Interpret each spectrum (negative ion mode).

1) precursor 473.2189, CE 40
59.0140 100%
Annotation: Ion formula probably C26H33O8-. This scan alone may not settle the call. Confidence 0.82. Retention time: 12.7 min.

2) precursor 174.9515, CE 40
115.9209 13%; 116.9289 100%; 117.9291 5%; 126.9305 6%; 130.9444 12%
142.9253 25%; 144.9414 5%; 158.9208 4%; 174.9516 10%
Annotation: Reads as inorganic or metal-containing ion. Confidence 0.80. Retention time: 12.7 min.

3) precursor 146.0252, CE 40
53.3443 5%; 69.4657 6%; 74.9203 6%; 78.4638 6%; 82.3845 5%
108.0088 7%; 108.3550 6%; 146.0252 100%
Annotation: Ion formula probably C8H4NO2-. This scan alone may not settle the call. Retention time: 12.7 min.

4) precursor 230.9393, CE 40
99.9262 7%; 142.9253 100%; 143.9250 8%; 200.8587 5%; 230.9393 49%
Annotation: Reads as inorganic or metal-containing ion. Confidence 0.80. Retention time: 12.7 min.

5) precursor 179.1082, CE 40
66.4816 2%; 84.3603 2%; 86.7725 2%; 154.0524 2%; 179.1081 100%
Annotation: The ion is C11H15O2-. This scan alone may not settle the call. Retention time: 12.7 min.

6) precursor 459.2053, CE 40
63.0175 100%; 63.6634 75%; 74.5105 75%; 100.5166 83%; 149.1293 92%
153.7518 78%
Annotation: Ion formula probably C25H31O8-. This scan alone may not settle the call. Much of the strong signal is not assigned to this ion. Retention time: 12.7 min.

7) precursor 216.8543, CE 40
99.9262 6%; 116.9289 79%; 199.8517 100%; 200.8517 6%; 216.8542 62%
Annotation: Reads as inorganic or metal-containing ion. Confidence 0.80. Retention time: 12.7 min.

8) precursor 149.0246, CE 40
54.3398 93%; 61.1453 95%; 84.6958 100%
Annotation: Ion formula probably C8H5O3-. This scan alone may not settle the call. Much of the strong signal is not assigned to this ion. Retention time: 12.7 min.

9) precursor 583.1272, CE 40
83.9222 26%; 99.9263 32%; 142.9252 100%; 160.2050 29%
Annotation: Reads as inorganic or metal-containing ion. Confidence 0.65. Retention time: 12.7 min.

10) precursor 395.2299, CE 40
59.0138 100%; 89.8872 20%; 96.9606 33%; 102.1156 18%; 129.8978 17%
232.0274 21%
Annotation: Ion formula probably C18H35O9-. This scan alone may not settle the call. Retention time: 12.7 min.

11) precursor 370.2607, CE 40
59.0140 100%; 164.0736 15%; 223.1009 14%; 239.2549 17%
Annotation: Ion formula probably C20H36NO5-. Confidence 0.88. Retention time: 12.7 min.

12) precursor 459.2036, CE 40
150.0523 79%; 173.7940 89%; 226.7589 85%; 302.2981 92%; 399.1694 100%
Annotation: Ion formula probably C25H31O8-. This scan alone may not settle the call. Much of the strong signal is not assigned to this ion. Retention time: 12.7 min.

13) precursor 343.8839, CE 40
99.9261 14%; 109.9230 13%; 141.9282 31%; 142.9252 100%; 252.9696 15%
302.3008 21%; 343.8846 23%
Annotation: Reads as inorganic or metal-containing ion. Confidence 0.80. The spectrum may be mixed. Retention time: 12.7 min.

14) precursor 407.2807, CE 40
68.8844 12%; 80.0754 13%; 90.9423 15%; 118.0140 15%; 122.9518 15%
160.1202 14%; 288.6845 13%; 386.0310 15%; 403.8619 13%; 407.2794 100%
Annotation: Ion formula probably C24H39O5-. This scan alone may not settle the call. Much of the strong signal is not assigned to this ion. Retention time: 12.7 min.

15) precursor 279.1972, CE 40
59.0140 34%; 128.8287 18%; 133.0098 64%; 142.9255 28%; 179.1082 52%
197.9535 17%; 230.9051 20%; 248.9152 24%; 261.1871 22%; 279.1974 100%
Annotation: The ion is C17H27O3-. Retention time: 12.8 min.

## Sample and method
Organism: Mus musculus
MS platform: Thermo Q Exactive HF hybrid Orbitrap
Strain: C57 (wild-type control for Shank3b)
Material: anterior cingulate cortex
Genotype: wild type
Sample: sample source: Anterior Cingulate Cortex; treatment: WT; chromatography: Reversed phase; Thermo Hypersil GOLD aQ (100 x 2.1mm,1.9um)
Title: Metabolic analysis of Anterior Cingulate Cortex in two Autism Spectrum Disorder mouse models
